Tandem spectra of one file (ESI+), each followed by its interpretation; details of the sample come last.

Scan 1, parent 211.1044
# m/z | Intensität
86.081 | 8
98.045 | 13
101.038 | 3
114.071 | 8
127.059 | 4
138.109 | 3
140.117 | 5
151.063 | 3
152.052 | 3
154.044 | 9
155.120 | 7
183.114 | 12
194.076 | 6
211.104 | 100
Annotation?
Precursor loses NH3 to 194.076. Retention 370 s.

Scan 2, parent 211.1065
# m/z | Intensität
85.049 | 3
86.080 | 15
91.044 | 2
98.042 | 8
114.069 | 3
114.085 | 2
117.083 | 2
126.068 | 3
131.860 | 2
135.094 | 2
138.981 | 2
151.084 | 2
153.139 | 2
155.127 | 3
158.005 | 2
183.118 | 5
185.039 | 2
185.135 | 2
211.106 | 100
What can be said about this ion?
Precursor loses C2H4O2 to 151.084. Retention 377 s.

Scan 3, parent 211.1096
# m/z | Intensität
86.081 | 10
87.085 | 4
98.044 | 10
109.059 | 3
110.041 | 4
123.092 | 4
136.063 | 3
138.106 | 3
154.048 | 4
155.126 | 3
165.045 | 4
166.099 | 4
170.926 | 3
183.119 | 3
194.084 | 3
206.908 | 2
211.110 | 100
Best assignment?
Precursor loses NH3 to 194.084. Fragments with one fitting formula: 123.092 C7H11N2+. Retention 385 s.

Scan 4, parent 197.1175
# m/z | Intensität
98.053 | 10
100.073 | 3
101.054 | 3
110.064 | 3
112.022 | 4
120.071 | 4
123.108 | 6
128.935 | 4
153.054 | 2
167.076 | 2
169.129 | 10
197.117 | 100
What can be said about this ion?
Best ion formula, uncertain: C11H17O3+. This scan alone may not settle the call. Retention 449 s.

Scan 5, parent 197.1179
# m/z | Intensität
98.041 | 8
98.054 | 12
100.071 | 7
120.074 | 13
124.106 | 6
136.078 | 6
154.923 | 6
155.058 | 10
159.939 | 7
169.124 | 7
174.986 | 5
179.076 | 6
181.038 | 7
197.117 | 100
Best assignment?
Best ion formula, uncertain: C11H17O3+. This scan alone may not settle the call. Retention 450 s.

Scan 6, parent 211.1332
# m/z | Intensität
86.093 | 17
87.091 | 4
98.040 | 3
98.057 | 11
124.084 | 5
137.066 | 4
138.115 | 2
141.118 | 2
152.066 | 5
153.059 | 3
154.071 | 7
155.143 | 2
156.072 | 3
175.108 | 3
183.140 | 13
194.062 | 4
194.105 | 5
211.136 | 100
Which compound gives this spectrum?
Precursor loses NH3 to 194.105. Retention 453 s.

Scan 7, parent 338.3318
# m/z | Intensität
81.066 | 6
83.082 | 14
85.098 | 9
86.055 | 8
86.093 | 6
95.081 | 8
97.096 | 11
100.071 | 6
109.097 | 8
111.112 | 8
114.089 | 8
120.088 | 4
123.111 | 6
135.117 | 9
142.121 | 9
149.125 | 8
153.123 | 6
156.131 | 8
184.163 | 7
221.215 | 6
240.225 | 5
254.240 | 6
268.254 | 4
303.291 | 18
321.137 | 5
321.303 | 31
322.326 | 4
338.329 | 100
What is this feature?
Precursor loses NH3 to 321.303. Fragments with one fitting formula: 135.117 C10H15+. Retention 466 s.

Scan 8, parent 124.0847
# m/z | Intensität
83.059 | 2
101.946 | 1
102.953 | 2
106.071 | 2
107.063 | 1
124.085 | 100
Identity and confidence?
Best ion formula, uncertain: C4H11N3Na+. This scan alone may not settle the call. Retention 477 s.

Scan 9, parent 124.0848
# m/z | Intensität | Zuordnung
84.042 | 3 | 
107.058 | 7 | C4H8N2Na+ (loss of NH3)
115.967 | 2 | 
124.085 | 100 | precursor
Best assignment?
Best ion formula, uncertain: C4H11N3Na+. This scan alone may not settle the call. (p = 0.83). Retention 478 s.

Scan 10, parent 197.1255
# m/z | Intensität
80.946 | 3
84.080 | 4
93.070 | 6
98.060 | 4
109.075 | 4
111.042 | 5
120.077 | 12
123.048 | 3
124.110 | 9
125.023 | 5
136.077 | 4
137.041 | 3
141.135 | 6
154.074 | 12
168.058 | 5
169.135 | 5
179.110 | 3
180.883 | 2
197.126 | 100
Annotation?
Fragments with one fitting formula: 84.080 C5H10N+. Commonly read as 84.080 (lysine or pipecolate immonium), though other structures fit. Retention 479 s.

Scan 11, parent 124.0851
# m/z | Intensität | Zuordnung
83.060 | 4 | C4H7N2+ (loss of H4NNa)
84.054 | 3 | 
122.057 | 3 | 
124.086 | 100 | precursor
Annotation?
C4H11N3Na+; most likely C4H11N3 as [M+Na]+. No structure assigned. This scan alone may not settle the call. (p = 0.72). Retention 480 s.

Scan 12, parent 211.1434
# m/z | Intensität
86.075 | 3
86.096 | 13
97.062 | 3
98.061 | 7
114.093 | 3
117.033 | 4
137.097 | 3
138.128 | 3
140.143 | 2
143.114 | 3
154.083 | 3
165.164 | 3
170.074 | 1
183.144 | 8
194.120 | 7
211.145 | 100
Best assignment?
The ion is C11H19N2O2+. Retention 486 s.

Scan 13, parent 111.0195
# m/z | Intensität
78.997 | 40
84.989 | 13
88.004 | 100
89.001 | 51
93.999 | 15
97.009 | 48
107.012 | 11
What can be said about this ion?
Best ion formula, uncertain: C2H8O3P+. This scan alone may not settle the call. Much of the strong signal is not assigned to this ion. Retention 513 s.

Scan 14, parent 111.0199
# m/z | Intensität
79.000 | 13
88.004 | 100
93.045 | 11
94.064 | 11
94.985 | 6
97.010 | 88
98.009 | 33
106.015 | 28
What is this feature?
Best ion formula, uncertain: C2H8O3P+. This scan alone may not settle the call. Much of the strong signal is not assigned to this ion. Retention 522 s.

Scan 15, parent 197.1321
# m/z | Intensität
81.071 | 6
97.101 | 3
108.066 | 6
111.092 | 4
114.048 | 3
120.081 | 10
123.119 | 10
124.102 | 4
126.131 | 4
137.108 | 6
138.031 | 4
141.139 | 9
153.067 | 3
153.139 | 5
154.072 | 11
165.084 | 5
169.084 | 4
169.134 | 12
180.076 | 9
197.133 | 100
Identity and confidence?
Fragments with one fitting formula: 97.101 C7H13+, 81.071 C6H9+. Retention 546 s.

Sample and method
Study organism: Homo sapiens
MS platform: maXis
Sample: material: culture supernatant; medium: tryptic soy broth; setting: anaerobic; strain: Catabacter hongkongensis AB8 9; extract: SPE, 100% methanol elution; method: C18 reverse phase, positive ESI, maXis Impact HD
Title: HMP cultures full set
